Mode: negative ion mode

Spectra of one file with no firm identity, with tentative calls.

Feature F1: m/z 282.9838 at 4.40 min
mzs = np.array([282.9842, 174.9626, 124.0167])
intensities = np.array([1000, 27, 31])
label = ["C12H8ClO4S- (precursor)", "C6H4ClO2S- (C6H4O2 lost)", "C6H4O3-•"]
-> Ion C12H8ClO4S-, likely [M-H]- of C12H9ClO4S; structure open.

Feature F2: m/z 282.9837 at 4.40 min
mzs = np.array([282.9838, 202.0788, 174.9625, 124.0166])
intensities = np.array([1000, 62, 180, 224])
label = ["C12H8ClO4S- (precursor)", "", "C6H4ClO2S- (C6H4O2 lost)", "C6H4O3-•"]
-> Ion C12H8ClO4S-, likely [M-H]- of C12H9ClO4S; structure open.
Ranked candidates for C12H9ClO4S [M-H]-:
4-(4-chlorophenyl)sulfonylbenzene-1,2-diol, O=S(=O)(c1ccc(Cl)cc1)c1ccc(O)c(O)c1: 0.39
3-(4-chlorophenyl)sulfonylbenzene-1,2-diol, O=S(=O)(c1ccc(Cl)cc1)c1cccc(O)c1O: 0.17
2-(4-chlorophenyl)sulfonylbenzene-1,4-diol, O=S(=O)(c1ccc(Cl)cc1)c1cc(O)ccc1O: 0.03
something else: 0.41

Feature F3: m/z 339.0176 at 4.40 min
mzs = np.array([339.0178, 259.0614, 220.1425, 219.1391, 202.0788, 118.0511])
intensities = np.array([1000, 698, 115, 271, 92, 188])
label = ["C14H11O8S- (precursor)", "C14H11O5- (SO3 lost)", "", "", "", ""]
-> Ion C14H11O8S-, likely [M-H]- of C14H12O8S; structure open. This scan alone may not settle the call.

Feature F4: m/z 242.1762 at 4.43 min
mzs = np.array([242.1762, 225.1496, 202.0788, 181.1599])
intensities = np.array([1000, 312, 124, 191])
label = ["C13H24NO3- (precursor)", "C13H21O3- (NH3 lost)", "", "C12H21O- (CH3NO2 lost)"]
-> Ion C13H24NO3-, likely [M-H]- of C13H25NO3; structure open.

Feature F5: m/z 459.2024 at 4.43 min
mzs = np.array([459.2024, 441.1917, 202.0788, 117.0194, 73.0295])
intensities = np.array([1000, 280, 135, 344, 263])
label = ["C25H31O8- (precursor)", "C25H29O7- (H2O lost)", "", "C4H5O4-", "C3H5O2-"]
-> Ion C25H31O8-, likely [M-H]- of C25H32O8; structure open.
Ranked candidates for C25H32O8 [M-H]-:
CC12C=CC(=O)C=C1CCC1C2C(O)CC2(C)C1CCC2(OC(=O)CCC(=O)O)C(=O)CO: 0.26
something else: 0.74

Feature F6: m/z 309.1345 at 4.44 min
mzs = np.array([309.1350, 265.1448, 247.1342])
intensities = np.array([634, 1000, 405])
label = ["C16H21O6- (precursor)", "C15H21O4- (CO2 lost)", "C15H19O3- (CH2O3 lost)"]
-> Ion C16H21O6-, likely [M-H]- of C16H22O6; structure open.
Ranked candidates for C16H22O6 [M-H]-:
2-[3,5-bis(carboxymethyl)-1-adamantyl]acetic acid, O=C(O)CC12CC3CC(CC(=O)O)(C1)CC(CC(=O)O)(C3)C2: 0.08
2-[2,2-bis(carboxymethyl)-1-adamantyl]acetic acid, O=C(O)CC12CC3CC(CC(C3)C1(CC(=O)O)CC(=O)O)C2: 0.04
5-[4-(4-carboxybutyl)-2,5-dihydroxyphenyl]pentanoic acid, O=C(O)CCCCc1cc(O)c(CCCCC(=O)O)cc1O: 0.04
O=C(O)CCCCCCCCc1cc(O)cc(O)c1C(=O)O (in silico): 0.04
something else: 0.80

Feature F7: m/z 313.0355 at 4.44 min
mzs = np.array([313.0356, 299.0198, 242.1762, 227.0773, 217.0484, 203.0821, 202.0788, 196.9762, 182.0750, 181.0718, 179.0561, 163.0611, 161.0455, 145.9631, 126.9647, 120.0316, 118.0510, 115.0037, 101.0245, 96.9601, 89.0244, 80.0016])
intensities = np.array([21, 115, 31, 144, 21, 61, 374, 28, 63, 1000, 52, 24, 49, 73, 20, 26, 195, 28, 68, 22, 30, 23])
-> Fragments with one fitting formula: 118.0510 C4H8NO3-, 101.0245 C4H5O3-.

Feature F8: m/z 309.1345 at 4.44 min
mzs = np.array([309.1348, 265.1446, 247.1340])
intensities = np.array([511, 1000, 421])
label = ["C16H21O6- (precursor)", "C15H21O4- (CO2 lost)", "C15H19O3- (CH2O3 lost)"]
-> Ion C16H21O6-, likely [M-H]- of C16H22O6; structure open.
Ranked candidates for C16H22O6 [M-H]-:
2-[3,5-bis(carboxymethyl)-1-adamantyl]acetic acid, O=C(O)CC12CC3CC(CC(=O)O)(C1)CC(CC(=O)O)(C3)C2: 0.08
2-[2,2-bis(carboxymethyl)-1-adamantyl]acetic acid, O=C(O)CC12CC3CC(CC(C3)C1(CC(=O)O)CC(=O)O)C2: 0.04
5-[4-(4-carboxybutyl)-2,5-dihydroxyphenyl]pentanoic acid, O=C(O)CCCCc1cc(O)c(CCCCC(=O)O)cc1O: 0.04
O=C(O)CCCCCCCCc1cc(O)cc(O)c1C(=O)O (in silico): 0.04
something else: 0.80

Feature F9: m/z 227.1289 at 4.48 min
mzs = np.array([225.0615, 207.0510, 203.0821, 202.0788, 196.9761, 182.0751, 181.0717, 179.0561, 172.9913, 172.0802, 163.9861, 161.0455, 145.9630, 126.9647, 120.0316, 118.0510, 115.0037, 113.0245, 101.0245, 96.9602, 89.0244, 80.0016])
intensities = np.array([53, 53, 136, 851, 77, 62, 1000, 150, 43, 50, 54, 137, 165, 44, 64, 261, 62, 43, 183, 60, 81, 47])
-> Ion C12H19O4-, likely [M-H]- of C12H20O4; structure open. Much of the strong signal is not assigned to this ion.

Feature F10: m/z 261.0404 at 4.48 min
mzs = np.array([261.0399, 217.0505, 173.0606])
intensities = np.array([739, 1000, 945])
label = ["C13H9O6- (precursor)", "C12H9O4- (CO2 lost)", "C11H9O2- (C2O4 lost)"]
-> Ion C13H9O6-, likely [M-H]- of C13H10O6; structure open. This scan alone may not settle the call.
Ranked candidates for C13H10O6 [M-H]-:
2-(4-methoxyphenyl)furan-3,4-dicarboxylic acid, COc1ccc(-c2occ(C(=O)O)c2C(=O)O)cc1: 0.44
COc1cc(O)c2c(=O)oc(C=CC(=O)O)cc2c1: 0.15
something else: 0.41

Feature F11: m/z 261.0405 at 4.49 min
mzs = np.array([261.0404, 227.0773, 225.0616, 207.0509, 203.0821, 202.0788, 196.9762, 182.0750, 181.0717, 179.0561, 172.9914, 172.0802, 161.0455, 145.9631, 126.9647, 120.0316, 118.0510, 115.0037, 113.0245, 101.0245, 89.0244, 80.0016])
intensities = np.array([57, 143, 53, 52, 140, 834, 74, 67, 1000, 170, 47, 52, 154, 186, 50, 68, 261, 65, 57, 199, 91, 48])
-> The ion is C13H9O6-. This scan alone may not settle the call. Much of the strong signal is not assigned to this ion.

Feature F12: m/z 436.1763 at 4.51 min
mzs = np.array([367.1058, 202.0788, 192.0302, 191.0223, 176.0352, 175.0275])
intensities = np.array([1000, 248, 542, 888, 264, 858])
label = ["C20H17NO6-•", "", "C9H6NO4-", "C9H5NO4-•", "C9H6NO3-", "C9H5NO3-•"]
-> Ion C25H26NO6-, likely [M-H]- of C25H27NO6; structure open.

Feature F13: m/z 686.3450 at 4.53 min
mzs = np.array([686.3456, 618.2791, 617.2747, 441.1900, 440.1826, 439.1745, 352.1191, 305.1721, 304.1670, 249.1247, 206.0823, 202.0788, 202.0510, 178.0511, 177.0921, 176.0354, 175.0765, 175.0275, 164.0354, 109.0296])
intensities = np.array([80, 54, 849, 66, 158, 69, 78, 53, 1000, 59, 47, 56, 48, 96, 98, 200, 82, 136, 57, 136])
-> Tentative formulas, best first: C39H48N3O8- (score 0.38, explains 97%). Fragments with one fitting formula: 109.0296 C6H5O2-.

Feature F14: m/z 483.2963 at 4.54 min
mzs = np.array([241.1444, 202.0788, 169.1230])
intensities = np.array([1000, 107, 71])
label = ["C13H21O4-", "", "C10H17O2-"]
-> The ion is C26H43O8-.

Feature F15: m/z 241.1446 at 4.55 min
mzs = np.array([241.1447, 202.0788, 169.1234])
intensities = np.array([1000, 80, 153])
label = ["C13H21O4- (precursor)", "", "C10H17O2- (C3H4O2 lost)"]
-> The ion is C13H21O4-. This scan alone may not settle the call.

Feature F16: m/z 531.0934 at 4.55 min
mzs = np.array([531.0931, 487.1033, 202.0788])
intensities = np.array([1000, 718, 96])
label = ["C28H19O11- (precursor)", "C27H19O9- (CO2 lost)", ""]
-> Ion C28H19O11-, likely [M-H]- of C28H20O11; structure open. This scan alone may not settle the call.

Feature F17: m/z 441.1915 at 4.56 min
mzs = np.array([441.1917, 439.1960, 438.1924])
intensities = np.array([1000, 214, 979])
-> Best ion formula, uncertain: C25H29O7-. This scan alone may not settle the call. Much of the strong signal is not assigned to this ion.

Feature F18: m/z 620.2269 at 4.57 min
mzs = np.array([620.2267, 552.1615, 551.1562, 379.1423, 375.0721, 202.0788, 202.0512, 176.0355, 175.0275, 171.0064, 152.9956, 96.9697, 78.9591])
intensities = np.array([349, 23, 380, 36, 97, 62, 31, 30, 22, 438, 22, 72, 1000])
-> Tentative formulas, best first: C30H39NO11P- (score 0.68, explains 96%). The first would be C30H40NO11P as [M-H]-. Assuming C30H39NO11P-: main product ions: 171.0064 C3H8O6P-, 96.9697 H2O4P-, 78.9591 O3P-.

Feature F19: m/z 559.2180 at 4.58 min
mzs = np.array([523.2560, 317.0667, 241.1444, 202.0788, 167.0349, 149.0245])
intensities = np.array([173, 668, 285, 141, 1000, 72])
label = ["", "C16H13O7-", "C13H21O4-", "", "C8H7O4-", "C8H5O3-"]
-> Best ion formula, uncertain: C29H35O11-.

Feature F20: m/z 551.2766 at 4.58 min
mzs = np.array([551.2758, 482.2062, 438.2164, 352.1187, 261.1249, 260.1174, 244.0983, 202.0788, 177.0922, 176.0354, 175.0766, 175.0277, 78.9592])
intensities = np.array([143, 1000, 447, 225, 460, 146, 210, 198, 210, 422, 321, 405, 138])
label = ["C31H39N2O7- (precursor)", "C26H30N2O7-•", "C25H30N2O5-•", "C20H18NO5- (C11H21NO2 lost)", "C14H17N2O3-", "C14H16N2O3-•", "C14H14NO3-", "", "C11H13O2-", "C9H6NO3-", "C11H11O2-", "C9H5NO3-•", ""]
-> Ion C31H39N2O7-, likely [M-H]- of C31H40N2O7; structure open.

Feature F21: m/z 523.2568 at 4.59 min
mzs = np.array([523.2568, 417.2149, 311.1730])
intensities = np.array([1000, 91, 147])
label = ["C28H35N4O6- (precursor)", "C21H29N4O5- (C7H6O lost)", "C14H23N4O4-"]
-> Best ion formula, uncertain: C28H35N4O6-. Likely class: Carboxylic acids and derivatives.

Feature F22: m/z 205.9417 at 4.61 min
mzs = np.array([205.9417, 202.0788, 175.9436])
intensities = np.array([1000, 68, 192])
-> Ion C6H2Cl2NO3-, likely [M-H]- of C6H3Cl2NO3; structure open.
